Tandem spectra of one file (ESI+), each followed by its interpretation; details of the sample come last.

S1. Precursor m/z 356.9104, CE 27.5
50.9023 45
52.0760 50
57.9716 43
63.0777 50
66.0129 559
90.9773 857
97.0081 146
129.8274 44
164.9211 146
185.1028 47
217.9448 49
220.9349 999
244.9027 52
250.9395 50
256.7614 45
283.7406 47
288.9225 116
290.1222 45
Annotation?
Likely inorganic or metal-containing ion. (p = 0.80). RT 33.8 min.

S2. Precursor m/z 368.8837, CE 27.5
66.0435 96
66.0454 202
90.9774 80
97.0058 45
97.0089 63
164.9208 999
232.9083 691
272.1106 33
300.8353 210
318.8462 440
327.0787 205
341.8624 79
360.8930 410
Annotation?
Likely inorganic or metal-containing ion. (p = 0.80) The spectrum may be mixed. RT 33.8 min.

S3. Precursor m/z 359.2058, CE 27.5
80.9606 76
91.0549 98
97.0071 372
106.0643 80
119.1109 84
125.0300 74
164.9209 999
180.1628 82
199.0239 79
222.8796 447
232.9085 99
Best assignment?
Ion formula probably C21H28NO4+. What was isolated is the M+1 isotope of that ion. RT 33.8 min.

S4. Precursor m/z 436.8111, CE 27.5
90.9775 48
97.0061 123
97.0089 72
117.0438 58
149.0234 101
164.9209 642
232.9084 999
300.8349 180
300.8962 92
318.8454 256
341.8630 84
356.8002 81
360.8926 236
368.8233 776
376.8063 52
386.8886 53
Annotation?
Likely inorganic or metal-containing ion. (p = 0.80) The spectrum may be mixed. RT 33.8 min.

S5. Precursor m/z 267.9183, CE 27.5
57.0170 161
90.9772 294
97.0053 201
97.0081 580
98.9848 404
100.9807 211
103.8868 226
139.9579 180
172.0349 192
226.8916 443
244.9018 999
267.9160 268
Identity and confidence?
Likely inorganic or metal-containing ion. (p = 0.80) The spectrum may be mixed. RT 33.8 min.

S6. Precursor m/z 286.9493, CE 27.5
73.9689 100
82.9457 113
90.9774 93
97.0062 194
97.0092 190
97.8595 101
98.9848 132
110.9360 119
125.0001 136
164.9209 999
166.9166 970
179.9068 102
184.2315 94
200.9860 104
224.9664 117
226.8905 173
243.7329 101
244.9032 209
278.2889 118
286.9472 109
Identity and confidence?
Likely inorganic or metal-containing ion. (p = 0.80) The spectrum may be mixed. RT 33.8 min.

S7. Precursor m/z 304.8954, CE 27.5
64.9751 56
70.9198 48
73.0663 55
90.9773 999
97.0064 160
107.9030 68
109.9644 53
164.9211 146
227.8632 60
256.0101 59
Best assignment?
Likely inorganic or metal-containing ion. This scan alone may not settle the call. (p = 0.78). RT 33.8 min.

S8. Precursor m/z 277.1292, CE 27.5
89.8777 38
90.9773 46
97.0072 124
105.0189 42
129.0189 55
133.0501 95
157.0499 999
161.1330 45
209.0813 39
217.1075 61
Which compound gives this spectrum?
Likely Triethyl citrate, CCOC(=O)CC(O)(CC(=O)OCC)C(=O)OCC (C12H20O7, [M+H]+). Likely class: Carboxylic acids and derivatives. (p = 0.85). RT 33.8 min.
Annotated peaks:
217.1075 C10H17O5+ (loss of C2H4O2)
157.0499 C7H9O4+
133.0501 C5H9O4+
129.0189 C5H5O4+
105.0189 C3H5O4+
Chance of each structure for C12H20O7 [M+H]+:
0.85 Triethyl citrate, CCOC(=O)CC(O)(CC(=O)OCC)C(=O)OCC
0.15 not listed

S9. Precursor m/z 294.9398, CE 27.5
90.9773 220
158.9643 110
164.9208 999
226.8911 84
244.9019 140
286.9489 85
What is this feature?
Likely inorganic or metal-containing ion. This scan alone may not settle the call. (p = 0.78) The spectrum may be mixed. RT 33.8 min.

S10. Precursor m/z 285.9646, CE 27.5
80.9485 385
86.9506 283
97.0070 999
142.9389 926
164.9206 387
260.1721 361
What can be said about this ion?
Likely inorganic or metal-containing ion. This scan alone may not settle the call. (p = 0.78) The spectrum may be mixed. RT 33.8 min.

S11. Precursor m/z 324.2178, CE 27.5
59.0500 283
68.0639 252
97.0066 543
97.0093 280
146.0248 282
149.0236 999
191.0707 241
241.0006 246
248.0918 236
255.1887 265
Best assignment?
Ion formula probably C18H30NO4+. Much of the strong signal is not assigned to this ion. RT 33.8 min.

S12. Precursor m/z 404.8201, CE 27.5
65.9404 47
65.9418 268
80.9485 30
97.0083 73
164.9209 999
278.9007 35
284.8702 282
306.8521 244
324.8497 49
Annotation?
Likely inorganic or metal-containing ion. (p = 0.80). RT 33.8 min.

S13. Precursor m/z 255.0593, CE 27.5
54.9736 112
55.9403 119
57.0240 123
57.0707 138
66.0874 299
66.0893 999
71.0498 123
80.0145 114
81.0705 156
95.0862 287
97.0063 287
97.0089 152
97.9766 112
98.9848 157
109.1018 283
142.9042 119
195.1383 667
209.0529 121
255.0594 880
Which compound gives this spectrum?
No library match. No confident formula. Fragments with one fitting formula: 71.0498 C4H7O+. The spectrum may be mixed. RT 33.8 min.

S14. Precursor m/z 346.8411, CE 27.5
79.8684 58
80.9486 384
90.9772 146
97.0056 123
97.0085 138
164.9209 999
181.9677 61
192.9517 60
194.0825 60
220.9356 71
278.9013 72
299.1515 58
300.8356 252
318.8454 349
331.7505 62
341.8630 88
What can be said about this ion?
Likely inorganic or metal-containing ion. (p = 0.80). RT 33.8 min.

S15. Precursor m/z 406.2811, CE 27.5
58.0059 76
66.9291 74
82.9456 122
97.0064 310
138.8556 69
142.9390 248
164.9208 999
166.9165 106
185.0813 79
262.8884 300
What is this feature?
Ion formula probably C20H40NO7+. This spectrum alone may not be enough to confirm it. Much of the strong signal is not assigned to this ion. RT 33.8 min.

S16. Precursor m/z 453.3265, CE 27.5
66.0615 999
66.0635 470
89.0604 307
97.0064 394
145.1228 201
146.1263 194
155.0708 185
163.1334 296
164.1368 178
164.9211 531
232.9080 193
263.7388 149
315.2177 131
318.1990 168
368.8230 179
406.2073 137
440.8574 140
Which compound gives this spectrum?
Ion formula probably C22H46NO8+. What was isolated is the M+1 isotope of that ion. RT 33.8 min.

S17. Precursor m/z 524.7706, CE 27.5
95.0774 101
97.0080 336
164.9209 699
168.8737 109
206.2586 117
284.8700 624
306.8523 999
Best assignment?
Likely inorganic or metal-containing ion. (p = 0.80). RT 33.8 min.

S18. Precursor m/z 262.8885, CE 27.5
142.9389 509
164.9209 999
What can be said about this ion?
Likely inorganic or metal-containing ion. (p = 0.80). RT 33.8 min.

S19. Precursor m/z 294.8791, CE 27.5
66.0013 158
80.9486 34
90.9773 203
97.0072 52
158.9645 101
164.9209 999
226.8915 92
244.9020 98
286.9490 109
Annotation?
Likely inorganic or metal-containing ion. (p = 0.80). RT 33.8 min.

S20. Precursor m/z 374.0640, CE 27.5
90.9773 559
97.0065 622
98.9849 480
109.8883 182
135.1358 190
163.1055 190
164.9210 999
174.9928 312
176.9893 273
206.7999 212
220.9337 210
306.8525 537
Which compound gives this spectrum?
Likely inorganic or metal-containing ion. (p = 0.80). RT 33.8 min.

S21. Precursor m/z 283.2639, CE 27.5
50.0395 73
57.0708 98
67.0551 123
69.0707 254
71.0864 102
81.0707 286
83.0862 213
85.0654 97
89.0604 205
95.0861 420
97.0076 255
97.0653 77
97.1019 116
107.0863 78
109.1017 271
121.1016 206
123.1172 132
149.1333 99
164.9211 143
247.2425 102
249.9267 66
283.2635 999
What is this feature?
Likely formula C18H34O2 ([M+H]+, ion C18H35O2+). (p = 0.77). RT 33.8 min.
Annotated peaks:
283.2635 C18H35O2+ (precursor)
247.2425 C18H31+ (loss of 2 H2O)
149.1333 C11H17+
123.1172 C9H15+
121.1016 C9H13+
109.1017 C8H13+
107.0863 C8H11+
97.1019 C7H13+
97.0653 C6H9O+
95.0861 C7H11+
85.0654 C5H9O+
83.0862 C6H11+
81.0707 C6H9+
71.0864 C5H11+
69.0707 C5H9+
67.0551 C5H7+
57.0708 C4H9+

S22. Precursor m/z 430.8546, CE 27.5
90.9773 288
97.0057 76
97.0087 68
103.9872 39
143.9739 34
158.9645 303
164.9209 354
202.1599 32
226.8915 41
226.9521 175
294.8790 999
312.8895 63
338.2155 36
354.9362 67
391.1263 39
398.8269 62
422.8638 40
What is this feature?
Likely inorganic or metal-containing ion. (p = 0.80). RT 33.9 min.

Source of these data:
Species: Homo sapiens
Instrument: Thermo Q Exactive Orbitrap
This injection: material: Adipocyte spheroids; time: day 19; strain: TERT-hWA; extract: ACN phase; method: ACN phase; reversed phase C18; positive mode; treatment: adipogenic differentiation cocktail
Study: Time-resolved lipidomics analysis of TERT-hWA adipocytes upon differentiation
